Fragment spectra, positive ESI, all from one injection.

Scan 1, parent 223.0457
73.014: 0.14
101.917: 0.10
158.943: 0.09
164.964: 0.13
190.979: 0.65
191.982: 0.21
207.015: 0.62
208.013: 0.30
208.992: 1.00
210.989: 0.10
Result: Likely inorganic or metal-containing ion. This scan alone may not settle the call. Estimated probability 0.70. RT = 3.0 min

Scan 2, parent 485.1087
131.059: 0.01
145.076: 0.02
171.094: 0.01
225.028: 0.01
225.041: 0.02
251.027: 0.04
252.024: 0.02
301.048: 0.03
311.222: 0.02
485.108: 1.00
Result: Tentative composition C22H22NaO11+. This scan alone may not settle the call. RT = 6.4 min

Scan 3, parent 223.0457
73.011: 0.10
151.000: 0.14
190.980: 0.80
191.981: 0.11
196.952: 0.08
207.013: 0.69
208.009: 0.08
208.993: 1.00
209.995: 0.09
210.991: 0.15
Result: Likely inorganic or metal-containing ion. This scan alone may not settle the call. Estimated probability 0.75. RT = 4.6 min

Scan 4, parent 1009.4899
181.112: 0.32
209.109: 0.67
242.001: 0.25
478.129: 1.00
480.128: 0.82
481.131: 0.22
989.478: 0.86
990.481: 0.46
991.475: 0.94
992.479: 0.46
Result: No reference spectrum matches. Formula: undetermined. Losses from the precursor: H2O to 991.475, HF to 989.478. RT = 3.7 min

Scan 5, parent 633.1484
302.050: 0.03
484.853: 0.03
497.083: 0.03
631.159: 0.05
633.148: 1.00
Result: Tentative composition C27H30NaO16+. RT = 4.1 min

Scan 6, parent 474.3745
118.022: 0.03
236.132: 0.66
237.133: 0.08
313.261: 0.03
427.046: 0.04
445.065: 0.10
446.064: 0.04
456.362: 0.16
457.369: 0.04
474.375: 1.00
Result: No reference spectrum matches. Ranked ion formulas (unconfirmed): C26H53NO4P+ (score 0.43, explains 42%). Losses from the precursor: H2O to 456.362. RT = 5.5 min

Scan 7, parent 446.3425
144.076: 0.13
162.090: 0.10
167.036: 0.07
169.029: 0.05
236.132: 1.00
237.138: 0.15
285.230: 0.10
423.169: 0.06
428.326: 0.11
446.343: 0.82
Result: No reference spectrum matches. Ranked ion formulas (unconfirmed): C26H44N3O3+ (score 0.14, explains 82%). Losses from the precursor: H2O to 428.326. RT = 4.7 min

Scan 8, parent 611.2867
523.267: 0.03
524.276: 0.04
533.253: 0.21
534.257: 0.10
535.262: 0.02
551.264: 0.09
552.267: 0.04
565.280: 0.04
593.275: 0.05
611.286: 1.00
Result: Tentative composition C32H44NaO10+. This scan alone may not settle the call. Estimated probability 0.88. RT = 5.7 min.
Peak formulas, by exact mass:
  611.286 C32H44NaO10+ precursor
  593.275 C32H42NaO9+ (loss of H2O)
  565.280 C31H42NaO8+ (loss of CH2O2)

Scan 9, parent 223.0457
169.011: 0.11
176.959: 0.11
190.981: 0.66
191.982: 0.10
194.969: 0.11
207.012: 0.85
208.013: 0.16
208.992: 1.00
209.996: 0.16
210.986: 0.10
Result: Likely inorganic or metal-containing ion. This scan alone may not settle the call. Estimated probability 0.77. RT = 3.1 min

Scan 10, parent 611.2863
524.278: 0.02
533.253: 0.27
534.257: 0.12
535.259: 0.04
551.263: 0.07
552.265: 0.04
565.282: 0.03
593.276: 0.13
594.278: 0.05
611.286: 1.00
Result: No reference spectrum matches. Ranked ion formulas (unconfirmed): C36H37F2N4O3+ (score 0.25, explains 92%). Losses from the precursor: C2H4O2 to 551.263. RT = 6.0 min

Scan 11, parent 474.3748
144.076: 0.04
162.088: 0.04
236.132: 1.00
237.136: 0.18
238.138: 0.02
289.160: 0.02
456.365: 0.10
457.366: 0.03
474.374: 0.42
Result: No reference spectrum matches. Ranked ion formulas (unconfirmed): C28H48N3O3+ (score 0.14, explains 72%). RT = 5.4 min

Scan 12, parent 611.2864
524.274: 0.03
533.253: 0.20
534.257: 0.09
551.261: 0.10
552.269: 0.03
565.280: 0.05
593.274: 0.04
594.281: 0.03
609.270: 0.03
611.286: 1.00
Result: Tentative composition C32H44NaO10+. This scan alone may not settle the call. Estimated probability 0.88. RT = 5.8 min.
Peak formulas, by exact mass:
  611.286 C32H44NaO10+ precursor
  593.274 C32H42NaO9+ (loss of H2O)
  565.280 C31H42NaO8+ (loss of CH2O2)
  551.261 C30H40NaO8+ (loss of C2H4O2)

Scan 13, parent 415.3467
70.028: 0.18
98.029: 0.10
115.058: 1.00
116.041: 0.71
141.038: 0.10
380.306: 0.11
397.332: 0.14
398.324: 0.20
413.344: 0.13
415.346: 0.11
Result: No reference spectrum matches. Formula: undetermined. Losses from the precursor: H2O to 397.332, H2O + NH3 to 380.306. Low-mass fragments fit 70.028 C3H4NO+. RT = 4.9 min

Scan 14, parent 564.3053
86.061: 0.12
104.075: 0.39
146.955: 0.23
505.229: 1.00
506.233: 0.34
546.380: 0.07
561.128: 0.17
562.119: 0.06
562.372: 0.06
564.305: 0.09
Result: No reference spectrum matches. Formula: undetermined. Losses from the precursor: C3H9N to 505.229. Low-mass fragments fit 86.061 C4H8NO+. RT = 4.6 min

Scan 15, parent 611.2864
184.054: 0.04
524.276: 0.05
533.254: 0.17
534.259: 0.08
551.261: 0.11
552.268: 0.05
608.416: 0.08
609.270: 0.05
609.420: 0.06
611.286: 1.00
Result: Tentative composition C32H44NaO10+. Estimated probability 0.90. RT = 5.8 min.
Peak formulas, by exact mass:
  611.286 C32H44NaO10+ precursor
  551.261 C30H40NaO8+ (loss of C2H4O2)

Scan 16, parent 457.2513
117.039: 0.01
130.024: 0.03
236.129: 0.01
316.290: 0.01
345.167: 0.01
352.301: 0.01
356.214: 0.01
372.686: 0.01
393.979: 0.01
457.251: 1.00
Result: Tentative composition C29H33N2O3+. RT = 5.8 min

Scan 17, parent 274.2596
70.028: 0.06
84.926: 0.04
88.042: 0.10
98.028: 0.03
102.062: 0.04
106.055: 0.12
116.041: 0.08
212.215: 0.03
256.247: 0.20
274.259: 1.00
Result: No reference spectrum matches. Formula: undetermined. Losses from the precursor: H2O to 256.247. Low-mass fragments fit 70.028 C3H4NO+. RT = 3.6 min

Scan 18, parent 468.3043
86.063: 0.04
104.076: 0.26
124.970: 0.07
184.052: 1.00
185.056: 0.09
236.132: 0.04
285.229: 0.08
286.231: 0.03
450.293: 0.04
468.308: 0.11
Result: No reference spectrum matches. Ranked ion formulas (unconfirmed): C22H48NO5P2+ (score 0.19, explains 73%). RT = 4.4 min

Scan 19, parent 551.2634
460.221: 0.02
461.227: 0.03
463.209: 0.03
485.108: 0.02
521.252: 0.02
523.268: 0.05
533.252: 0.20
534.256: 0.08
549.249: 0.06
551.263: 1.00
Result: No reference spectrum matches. Ranked ion formulas (unconfirmed): C30H40NaO8+ (score 0.42, explains 81%). RT = 6.4 min

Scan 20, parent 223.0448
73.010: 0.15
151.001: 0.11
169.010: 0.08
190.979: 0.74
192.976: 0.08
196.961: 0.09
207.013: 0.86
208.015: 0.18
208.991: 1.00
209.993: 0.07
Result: Likely inorganic or metal-containing ion. This scan alone may not settle the call. Estimated probability 0.78. RT = 3.1 min

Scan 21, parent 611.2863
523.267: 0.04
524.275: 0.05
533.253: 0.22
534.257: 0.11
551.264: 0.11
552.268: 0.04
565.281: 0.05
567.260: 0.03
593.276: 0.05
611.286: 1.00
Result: Tentative composition C32H44NaO10+. This scan alone may not settle the call. Estimated probability 0.87. RT = 5.7 min.
Peak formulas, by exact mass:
  611.286 C32H44NaO10+ precursor
  593.276 C32H42NaO9+ (loss of H2O)
  565.281 C31H42NaO8+ (loss of CH2O2)

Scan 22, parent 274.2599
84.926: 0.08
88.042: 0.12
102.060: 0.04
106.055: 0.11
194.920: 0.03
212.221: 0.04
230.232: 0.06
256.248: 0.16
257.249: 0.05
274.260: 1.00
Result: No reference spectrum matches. Formula: undetermined. Losses from the precursor: H2O to 256.248. RT = 3.6 min

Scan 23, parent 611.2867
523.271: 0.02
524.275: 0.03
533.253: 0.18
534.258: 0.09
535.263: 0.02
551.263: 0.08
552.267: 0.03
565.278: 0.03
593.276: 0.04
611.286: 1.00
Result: Tentative composition C32H44NaO10+. This scan alone may not settle the call. Estimated probability 0.86. RT = 5.7 min.
Peak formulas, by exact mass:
  611.286 C32H44NaO10+ precursor
  593.276 C32H42NaO9+ (loss of H2O)
  565.278 C31H42NaO8+ (loss of CH2O2)
  523.271 C31H39O7+ (loss of CH5NaO3)

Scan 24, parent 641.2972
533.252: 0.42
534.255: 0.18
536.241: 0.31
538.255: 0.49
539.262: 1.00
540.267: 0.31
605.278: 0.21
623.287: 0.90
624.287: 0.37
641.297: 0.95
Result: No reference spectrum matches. Ranked ion formulas (unconfirmed): C28H50O14P+ (score 0.62, explains 94%). If right, neutral C28H49O14P, [M+H]+. Under C28H50O14P+: peaks explained: 623.287 C28H48O13P+, 539.262 C24H44O11P+, 533.252 C25H42O10P+. RT = 5.4 min

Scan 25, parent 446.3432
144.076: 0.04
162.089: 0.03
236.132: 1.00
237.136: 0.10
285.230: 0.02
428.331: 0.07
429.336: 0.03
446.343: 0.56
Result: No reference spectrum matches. Ranked ion formulas (unconfirmed): C24H49NO4P+ (score 0.27, explains 85%). RT = 4.7 min

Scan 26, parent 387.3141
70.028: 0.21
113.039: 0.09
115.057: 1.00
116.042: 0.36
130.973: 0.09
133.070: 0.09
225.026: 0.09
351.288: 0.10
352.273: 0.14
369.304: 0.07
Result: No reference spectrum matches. Formula: undetermined. Losses from the precursor: H2O + NH3 to 352.273, 2 H2O to 351.288. Low-mass fragments fit 113.039 C9H5+, 70.028 C3H4NO+. RT = 4.2 min

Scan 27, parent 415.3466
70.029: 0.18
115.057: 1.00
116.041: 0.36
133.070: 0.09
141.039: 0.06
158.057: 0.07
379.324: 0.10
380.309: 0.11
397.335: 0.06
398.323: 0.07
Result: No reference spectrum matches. Formula: undetermined. Losses from the precursor: 2 H2O to 379.324. Low-mass fragments fit 70.029 C3H4NO+. RT = 4.9 min

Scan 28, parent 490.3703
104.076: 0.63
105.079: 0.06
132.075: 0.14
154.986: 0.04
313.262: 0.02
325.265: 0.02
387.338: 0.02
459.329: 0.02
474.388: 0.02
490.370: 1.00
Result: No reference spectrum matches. Ranked ion formulas (unconfirmed): C26H53NO5P+ (score 0.09, explains 61%). RT = 5.4 min

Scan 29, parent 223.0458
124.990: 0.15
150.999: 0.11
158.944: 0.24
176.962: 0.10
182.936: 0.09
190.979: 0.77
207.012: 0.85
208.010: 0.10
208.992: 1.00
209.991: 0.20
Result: Likely inorganic or metal-containing ion. This scan alone may not settle the call. Estimated probability 0.75. RT = 3.2 min

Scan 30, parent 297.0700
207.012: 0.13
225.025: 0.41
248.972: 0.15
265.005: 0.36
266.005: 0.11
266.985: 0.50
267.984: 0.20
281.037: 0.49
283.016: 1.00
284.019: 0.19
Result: Likely metal adduct ion. Estimated probability 0.70. RT = 5.6 min

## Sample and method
Species: Rivulariaceae (cyanobacteria)
MS platform: maXis
Method: C18 reversed phase LC-MS/MS, maXis Q-TOF, ESI
Dataset: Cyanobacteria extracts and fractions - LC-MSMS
Tags: Rivulariaceae, Cyanobacteria
